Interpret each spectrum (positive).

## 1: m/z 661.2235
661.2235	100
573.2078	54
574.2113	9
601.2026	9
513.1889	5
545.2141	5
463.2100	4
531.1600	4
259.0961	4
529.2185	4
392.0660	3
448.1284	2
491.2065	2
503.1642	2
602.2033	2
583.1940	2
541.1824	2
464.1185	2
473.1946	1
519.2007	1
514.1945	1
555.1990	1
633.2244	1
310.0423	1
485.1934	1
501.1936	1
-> [M+Na]+ of C34H38O12, probably CC(=O)OC1(C)C(=O)C2=COC3(C=C2C(=C2C(=O)C(C)(OC(C)=O)C(=O)C4=COC5(CCCC(C)O5)CC42)C1=O)CCCC(C)O3. Estimated probability 0.76. Elutes at 5.4 min.
Peak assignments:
m/z 259.0961 C15H15O4+
m/z 529.2185 C30H34NaO7+
m/z 531.1600 C28H28NaO9+
m/z 573.2078 C31H34NaO9+ (loss of C3H4O3)
m/z 601.2026 C32H34NaO10+ (loss of C2H4O2)
m/z 661.2235 precursor
Structure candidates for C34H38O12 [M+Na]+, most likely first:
CC(=O)OC1(C)C(=O)C2=COC3(C=C2C(=C2C(=O)C(C)(OC(C)=O)C(=O)C4=COC5(CCCC(C)O5)CC42)C1=O)CCCC(C)O3: 0.76
other: 0.24

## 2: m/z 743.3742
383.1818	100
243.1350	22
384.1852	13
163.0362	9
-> Best ion formula, uncertain: C42H56NaO10+. Estimated probability 0.87. Elutes at 5.3 min.
Peak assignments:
m/z 163.0362 C7H8NaO3+
m/z 243.1350 C14H20NaO2+
m/z 383.1818 C21H28NaO5+

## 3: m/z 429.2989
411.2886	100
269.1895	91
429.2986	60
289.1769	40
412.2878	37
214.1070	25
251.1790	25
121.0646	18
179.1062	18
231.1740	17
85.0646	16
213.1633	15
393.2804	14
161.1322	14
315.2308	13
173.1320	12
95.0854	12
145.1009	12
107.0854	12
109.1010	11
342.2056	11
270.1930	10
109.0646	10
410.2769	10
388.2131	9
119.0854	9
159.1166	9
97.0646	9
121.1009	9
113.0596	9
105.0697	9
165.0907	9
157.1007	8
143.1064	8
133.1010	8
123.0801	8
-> Ion C27H41O4+, likely [M+H]+ of C27H40O4; structure open. Estimated probability 0.80. Elutes at 5.3 min.
Peak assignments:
m/z 85.0646 C5H9O+
m/z 95.0854 C7H11+
m/z 97.0646 C6H9O+
m/z 105.0697 C8H9+
m/z 107.0854 C8H11+
m/z 109.0646 C7H9O+
m/z 109.1010 C8H13+
m/z 113.0596 C6H9O2+
m/z 119.0854 C9H11+
m/z 121.0646 C8H9O+
m/z 121.1009 C9H13+
m/z 123.0801 C8H11O+
m/z 133.1010 C10H13+
m/z 143.1064 C8H15O2+
m/z 145.1009 C11H13+
m/z 157.1007 C12H13+
m/z 159.1166 C12H15+
m/z 161.1322 C12H17+
m/z 165.0907 C10H13O2+
m/z 173.1320 C13H17+
m/z 179.1062 C11H15O2+
m/z 213.1633 C16H21+
m/z 231.1740 C16H23O+
m/z 251.1790 C19H23+
m/z 269.1895 C19H25O+
m/z 315.2308 C21H31O2+
m/z 411.2886 C27H39O3+ (loss of H2O)
m/z 429.2986 precursor

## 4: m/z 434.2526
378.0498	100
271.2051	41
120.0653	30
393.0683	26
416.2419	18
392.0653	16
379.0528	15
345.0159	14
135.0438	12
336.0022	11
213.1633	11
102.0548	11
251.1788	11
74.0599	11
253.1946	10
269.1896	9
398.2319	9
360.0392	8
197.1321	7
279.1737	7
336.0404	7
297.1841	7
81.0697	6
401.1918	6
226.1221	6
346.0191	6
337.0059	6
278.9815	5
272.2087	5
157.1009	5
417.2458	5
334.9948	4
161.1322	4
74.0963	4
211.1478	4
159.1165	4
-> Ion C24H36NO6+, likely [M+H]+ of C24H35NO6; structure open. Elutes at 5.3 min.

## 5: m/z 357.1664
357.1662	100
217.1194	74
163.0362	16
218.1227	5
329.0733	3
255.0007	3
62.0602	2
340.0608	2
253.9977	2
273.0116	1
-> Ion C19H26NaO5+, likely [M+Na]+ of C19H26O5; structure open. Estimated probability 0.89. Elutes at 5.2 min.
Peak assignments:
m/z 163.0362 C7H8NaO3+
m/z 217.1194 C12H18NaO2+
m/z 357.1662 precursor

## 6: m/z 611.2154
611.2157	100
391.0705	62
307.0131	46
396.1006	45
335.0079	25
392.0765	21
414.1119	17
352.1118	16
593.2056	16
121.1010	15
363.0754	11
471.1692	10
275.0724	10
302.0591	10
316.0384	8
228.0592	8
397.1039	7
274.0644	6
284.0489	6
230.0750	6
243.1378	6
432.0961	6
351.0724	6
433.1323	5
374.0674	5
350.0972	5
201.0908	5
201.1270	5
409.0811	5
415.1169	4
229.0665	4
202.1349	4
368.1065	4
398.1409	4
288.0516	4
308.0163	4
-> Neutral losses: H2O to 593.2056. Fragments with one fitting formula: 121.1010 C9H13+. Elutes at 5.3 min.

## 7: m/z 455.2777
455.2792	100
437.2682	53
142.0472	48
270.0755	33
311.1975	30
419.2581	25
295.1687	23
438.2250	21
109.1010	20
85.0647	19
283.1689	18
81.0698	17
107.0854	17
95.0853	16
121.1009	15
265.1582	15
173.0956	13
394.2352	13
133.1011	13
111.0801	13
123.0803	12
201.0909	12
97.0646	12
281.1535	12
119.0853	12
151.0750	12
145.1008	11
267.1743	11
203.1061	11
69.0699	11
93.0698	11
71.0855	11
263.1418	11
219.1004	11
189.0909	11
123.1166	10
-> Best ion formula, uncertain: C28H39O5+. Estimated probability 0.88. Elutes at 5.3 min.
Peak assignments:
m/z 69.0699 C5H9+
m/z 71.0855 C5H11+
m/z 81.0698 C6H9+
m/z 85.0647 C5H9O+
m/z 93.0698 C7H9+
m/z 95.0853 C7H11+
m/z 97.0646 C6H9O+
m/z 107.0854 C8H11+
m/z 109.1010 C8H13+
m/z 111.0801 C7H11O+
m/z 119.0853 C9H11+
m/z 121.1009 C9H13+
m/z 123.0803 C8H11O+
m/z 123.1166 C9H15+
m/z 133.1011 C10H13+
m/z 145.1008 C11H13+
m/z 151.0750 C9H11O2+
m/z 173.0956 C12H13O+
m/z 189.0909 C12H13O2+
m/z 201.0909 C13H13O2+
m/z 203.1061 C13H15O2+
m/z 219.1004 C13H15O3+
m/z 263.1418 C19H19O+
m/z 265.1582 C19H21O+
m/z 267.1743 C19H23O+
m/z 281.1535 C19H21O2+
m/z 283.1689 C19H23O2+
m/z 295.1687 C20H23O2+
m/z 419.2581 C28H35O3+ (loss of 2 H2O)
m/z 437.2682 C28H37O4+ (loss of H2O)
m/z 455.2792 precursor

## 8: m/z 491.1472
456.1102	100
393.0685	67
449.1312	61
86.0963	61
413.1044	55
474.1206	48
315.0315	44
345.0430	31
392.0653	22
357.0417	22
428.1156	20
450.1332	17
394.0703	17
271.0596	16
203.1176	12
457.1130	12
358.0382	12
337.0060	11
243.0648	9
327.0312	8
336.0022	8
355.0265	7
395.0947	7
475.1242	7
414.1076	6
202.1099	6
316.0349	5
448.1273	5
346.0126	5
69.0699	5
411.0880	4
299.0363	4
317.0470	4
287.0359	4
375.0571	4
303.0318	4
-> Reads as metal adduct ion. Estimated probability 0.55. Elutes at 5.4 min.

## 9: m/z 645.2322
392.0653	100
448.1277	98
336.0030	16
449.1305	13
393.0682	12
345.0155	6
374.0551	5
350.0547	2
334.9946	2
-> Best ion formula, uncertain: C33H39O13+. What was isolated is the M+2 isotope of that ion. Elutes at 5.2 min.

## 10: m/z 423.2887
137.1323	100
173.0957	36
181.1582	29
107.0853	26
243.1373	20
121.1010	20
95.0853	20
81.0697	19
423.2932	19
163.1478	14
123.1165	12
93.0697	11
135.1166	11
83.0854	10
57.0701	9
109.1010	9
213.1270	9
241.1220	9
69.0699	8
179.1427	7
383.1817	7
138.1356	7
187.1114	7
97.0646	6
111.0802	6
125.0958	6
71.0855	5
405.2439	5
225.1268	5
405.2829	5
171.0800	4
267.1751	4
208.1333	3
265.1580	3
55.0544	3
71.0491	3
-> Best ion formula, uncertain: C28H39O3+. Estimated probability 0.81. Elutes at 5.4 min.
Peak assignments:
m/z 57.0701 C4H9+
m/z 69.0699 C5H9+
m/z 71.0855 C5H11+
m/z 81.0697 C6H9+
m/z 83.0854 C6H11+
m/z 93.0697 C7H9+
m/z 95.0853 C7H11+
m/z 97.0646 C6H9O+
m/z 107.0853 C8H11+
m/z 109.1010 C8H13+
m/z 111.0802 C7H11O+
m/z 121.1010 C9H13+
m/z 123.1165 C9H15+
m/z 125.0958 C8H13O+
m/z 135.1166 C10H15+
m/z 137.1323 C10H17+
m/z 163.1478 C12H19+
m/z 171.0800 C12H11O+
m/z 173.0957 C12H13O+
m/z 179.1427 C12H19O+
m/z 181.1582 C12H21O+
m/z 187.1114 C13H15O+
m/z 213.1270 C15H17O+
m/z 225.1268 C16H17O+
m/z 241.1220 C16H17O2+
m/z 243.1373 C16H19O2+
m/z 423.2932 precursor

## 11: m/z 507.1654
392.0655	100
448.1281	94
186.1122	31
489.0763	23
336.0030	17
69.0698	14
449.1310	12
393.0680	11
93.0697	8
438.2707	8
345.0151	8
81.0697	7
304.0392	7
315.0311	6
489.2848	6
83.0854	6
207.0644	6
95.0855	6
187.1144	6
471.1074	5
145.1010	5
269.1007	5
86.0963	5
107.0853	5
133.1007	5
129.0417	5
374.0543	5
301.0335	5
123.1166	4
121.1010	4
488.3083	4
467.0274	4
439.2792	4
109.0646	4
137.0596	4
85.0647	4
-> Fragments with one fitting formula: 145.1010 C11H13+, 95.0855 C7H11+, 93.0697 C7H9+, 86.0963 C5H12N+, 83.0854 C6H11+, 81.0697 C6H9+, 69.0698 C5H9+. Elutes at 5.4 min.

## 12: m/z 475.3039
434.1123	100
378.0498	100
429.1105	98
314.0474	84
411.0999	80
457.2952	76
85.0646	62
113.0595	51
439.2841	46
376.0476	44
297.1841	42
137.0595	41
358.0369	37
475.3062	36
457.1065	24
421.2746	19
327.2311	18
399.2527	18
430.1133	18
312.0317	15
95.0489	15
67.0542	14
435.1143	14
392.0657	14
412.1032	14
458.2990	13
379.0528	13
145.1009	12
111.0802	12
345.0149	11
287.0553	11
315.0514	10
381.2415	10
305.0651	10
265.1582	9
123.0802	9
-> Ion formula C28H43O6+; adduct and structure open. This scan alone may not settle the call. Some main peaks are unassigned, so the spectrum may be mixed. Elutes at 5.3 min.

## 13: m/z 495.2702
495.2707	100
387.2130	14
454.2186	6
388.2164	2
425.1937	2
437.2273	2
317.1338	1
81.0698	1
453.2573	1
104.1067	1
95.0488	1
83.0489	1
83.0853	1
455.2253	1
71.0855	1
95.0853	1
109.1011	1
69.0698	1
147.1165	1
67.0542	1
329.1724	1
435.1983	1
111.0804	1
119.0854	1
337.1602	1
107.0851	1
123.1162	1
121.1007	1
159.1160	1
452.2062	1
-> Best ion formula, uncertain: C28H40NaO6+. Estimated probability 0.85. Elutes at 5.3 min.
Peak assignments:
m/z 67.0542 C5H7+
m/z 69.0698 C5H9+
m/z 71.0855 C5H11+
m/z 81.0698 C6H9+
m/z 83.0489 C5H7O+
m/z 83.0853 C6H11+
m/z 95.0488 C6H7O+
m/z 95.0853 C7H11+
m/z 107.0851 C8H11+
m/z 109.1011 C8H13+
m/z 111.0804 C7H11O+
m/z 119.0854 C9H11+
m/z 121.1007 C9H13+
m/z 123.1162 C9H15+
m/z 147.1165 C11H15+
m/z 159.1160 C12H15+
m/z 329.1724 C18H26NaO4+
m/z 337.1602 C16H26NaO6+
m/z 387.2130 C21H32NaO5+
m/z 425.1937 C23H30NaO6+ (loss of C5H10)
m/z 437.2273 C25H34NaO5+ (loss of C3H6O)
m/z 495.2707 precursor
Structure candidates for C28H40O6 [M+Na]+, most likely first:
Macrocarpal B, CC(C)CC(c1c(O)c(C=O)c(O)c(C=O)c1O)C1(C)CCC2C1C1C(CCC2(C)O)C1(C)C: 0.15
Macrocarpal K, C=C1CCC(C(CC(C)C)c2c(O)c(C=O)c(O)c(C=O)c2O)C2(C)CCC(C(C)(C)O)CC12: 0.04
Macrocarpal E, CC(C)CC(c1c(O)c(C=O)c(O)c(C=O)c1O)C1CCC(C)C2=CC(C(C)(C)O)CCC21C: 0.03
CC(C)CC(c1c(O)c(C=O)c(O)c(C=O)c1O)C1CCC(C)(O)C2C3C(CCC12C)C3(C)C: 0.03
other: 0.75

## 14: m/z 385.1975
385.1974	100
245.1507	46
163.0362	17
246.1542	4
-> Ion C21H30NaO5+, likely [M+Na]+ of C21H30O5; structure open. Estimated probability 0.72. Elutes at 5.4 min.
Peak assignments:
m/z 163.0362 C7H8NaO3+
m/z 245.1507 C14H22NaO2+
m/z 385.1974 precursor
Structure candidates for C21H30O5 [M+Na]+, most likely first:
Talarolutin A, CC1CC(=O)C2=C(O1)OC1(C)CCC3C(C)(C)C(O)CC(=O)C3(C)C1C2: 0.06
CC1CC(=O)C2=C(O1)OC1(C)CCC3(O)C(C)(C)CCC(=O)C3(C)C1C2: 0.04
other: 0.90

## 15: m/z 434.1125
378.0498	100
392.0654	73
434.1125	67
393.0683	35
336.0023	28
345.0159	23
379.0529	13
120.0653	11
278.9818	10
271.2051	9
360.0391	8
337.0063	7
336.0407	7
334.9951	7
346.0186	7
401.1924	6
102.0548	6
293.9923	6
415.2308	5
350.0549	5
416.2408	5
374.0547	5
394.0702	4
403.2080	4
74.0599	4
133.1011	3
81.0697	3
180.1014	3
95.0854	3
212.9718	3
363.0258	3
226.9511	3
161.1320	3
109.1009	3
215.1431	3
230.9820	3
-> Neutral losses: C3H6 to 392.0654, C4H8 to 378.0498. Fragments with one fitting formula: 120.0653 C4H10NO3+, 102.0548 C4H8NO2+. Elutes at 5.4 min.

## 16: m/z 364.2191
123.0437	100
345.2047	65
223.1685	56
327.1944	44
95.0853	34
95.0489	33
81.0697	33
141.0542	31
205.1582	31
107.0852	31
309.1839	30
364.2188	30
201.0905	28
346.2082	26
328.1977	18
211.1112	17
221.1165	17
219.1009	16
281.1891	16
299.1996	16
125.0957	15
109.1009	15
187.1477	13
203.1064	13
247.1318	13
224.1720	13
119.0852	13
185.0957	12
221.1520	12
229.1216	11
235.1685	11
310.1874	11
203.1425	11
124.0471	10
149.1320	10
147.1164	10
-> Ion C21H31O5+, likely [M+H]+ of C21H30O5; structure open. What was isolated is the M+1 isotope of that ion. Estimated probability 0.89. Elutes at 5.4 min.

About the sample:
Organism: Alternaria
Acquired on: Q Exactive
Extract: ethyl acetate
Method: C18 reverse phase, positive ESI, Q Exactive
Material: fungal culture extract
Time: 3 weeks
Data set: Chemical and Genetic Fungal Diversity
